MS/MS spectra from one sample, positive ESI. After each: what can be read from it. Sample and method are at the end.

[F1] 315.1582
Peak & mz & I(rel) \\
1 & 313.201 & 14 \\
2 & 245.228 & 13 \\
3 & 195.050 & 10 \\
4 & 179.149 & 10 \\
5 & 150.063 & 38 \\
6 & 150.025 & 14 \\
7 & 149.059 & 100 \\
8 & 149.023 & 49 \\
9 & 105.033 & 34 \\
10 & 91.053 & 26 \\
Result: Ion formula probably C19H23O4+. tR 6.2 min.
Annotated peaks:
m/z 91.053 C7H7+
m/z 105.033 C7H5O+
m/z 149.023 C8H5O3+ (loss of C11H18O)
m/z 149.059 C9H9O2+ (loss of C10H14O2)

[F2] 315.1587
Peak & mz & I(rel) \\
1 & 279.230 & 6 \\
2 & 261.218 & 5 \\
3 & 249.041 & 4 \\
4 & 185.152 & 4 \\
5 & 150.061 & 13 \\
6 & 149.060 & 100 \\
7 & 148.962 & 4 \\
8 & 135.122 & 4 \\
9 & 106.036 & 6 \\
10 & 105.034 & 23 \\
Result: Ion formula probably C19H23O4+. A better scan would help confirm this. tR 6.3 min.
Annotated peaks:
m/z 105.034 C7H5O+
m/z 149.060 C9H9O2+ (loss of C10H14O2)

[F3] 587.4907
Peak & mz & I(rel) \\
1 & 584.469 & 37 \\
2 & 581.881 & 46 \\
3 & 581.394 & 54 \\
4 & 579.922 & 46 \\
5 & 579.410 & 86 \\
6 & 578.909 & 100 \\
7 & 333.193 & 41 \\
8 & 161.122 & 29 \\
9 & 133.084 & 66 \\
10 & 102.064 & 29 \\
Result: Ion formula probably C34H67O7+. tR 7.1 min.

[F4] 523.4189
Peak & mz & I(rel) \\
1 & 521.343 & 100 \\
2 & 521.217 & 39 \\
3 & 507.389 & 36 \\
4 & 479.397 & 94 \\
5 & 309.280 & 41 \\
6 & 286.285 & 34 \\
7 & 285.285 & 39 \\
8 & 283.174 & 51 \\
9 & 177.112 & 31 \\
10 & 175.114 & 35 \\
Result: Ion formula probably C28H59O8+. The call may need more than this one scan. tR 7.8 min.

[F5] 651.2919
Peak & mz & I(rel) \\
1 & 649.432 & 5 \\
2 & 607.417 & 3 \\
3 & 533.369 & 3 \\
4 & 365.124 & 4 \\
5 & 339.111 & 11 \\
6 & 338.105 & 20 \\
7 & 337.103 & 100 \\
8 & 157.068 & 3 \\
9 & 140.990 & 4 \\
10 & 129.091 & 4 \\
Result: Ion formula probably C38H44NaO8+. Another ion of the same compound would help confirm this. tR 8.4 min.
Annotated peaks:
m/z 365.124 C18H21O8+

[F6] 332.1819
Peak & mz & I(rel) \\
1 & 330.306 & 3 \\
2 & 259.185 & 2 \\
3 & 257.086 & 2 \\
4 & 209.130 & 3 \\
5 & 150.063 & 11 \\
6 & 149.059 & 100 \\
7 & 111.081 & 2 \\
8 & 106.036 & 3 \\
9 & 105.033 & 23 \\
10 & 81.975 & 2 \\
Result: Ion formula probably C19H26NO4+. A better scan would help confirm this. tR 9.5 min.
Annotated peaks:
m/z 105.033 C7H5O+
m/z 149.059 C9H9O2+ (loss of C10H17NO2)

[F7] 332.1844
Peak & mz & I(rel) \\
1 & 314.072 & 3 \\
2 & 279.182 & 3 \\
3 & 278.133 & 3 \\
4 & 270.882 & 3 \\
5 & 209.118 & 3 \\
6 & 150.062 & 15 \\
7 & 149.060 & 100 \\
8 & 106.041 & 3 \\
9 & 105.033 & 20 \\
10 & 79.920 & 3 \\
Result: Ion formula probably C19H26NO4+. Likely class: Benzene and substituted derivatives. tR 9.6 min.
Annotated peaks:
m/z 105.033 C7H5O+
m/z 149.060 C9H9O2+ (loss of C10H17NO2)

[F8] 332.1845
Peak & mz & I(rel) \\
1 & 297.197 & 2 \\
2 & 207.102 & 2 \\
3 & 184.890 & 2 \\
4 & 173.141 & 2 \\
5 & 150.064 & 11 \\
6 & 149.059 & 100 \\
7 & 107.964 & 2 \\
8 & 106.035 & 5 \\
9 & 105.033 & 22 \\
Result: Ion formula probably C19H26NO4+. A better scan would help confirm this. tR 9.7 min.
Annotated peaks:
m/z 105.033 C7H5O+
m/z 149.059 C9H9O2+ (loss of C10H17NO2)

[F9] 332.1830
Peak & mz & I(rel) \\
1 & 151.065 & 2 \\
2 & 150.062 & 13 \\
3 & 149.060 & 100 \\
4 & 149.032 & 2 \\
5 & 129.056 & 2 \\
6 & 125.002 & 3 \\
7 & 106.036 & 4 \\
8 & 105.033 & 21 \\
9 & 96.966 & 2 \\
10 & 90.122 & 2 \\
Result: Ion formula probably C19H26NO4+. A better scan would help confirm this. tR 9.8 min.
Annotated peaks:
m/z 105.033 C7H5O+
m/z 149.060 C9H9O2+ (loss of C10H17NO2)

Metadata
Species: Homo sapiens
MS platform: maXis
Material: skin swab
Title: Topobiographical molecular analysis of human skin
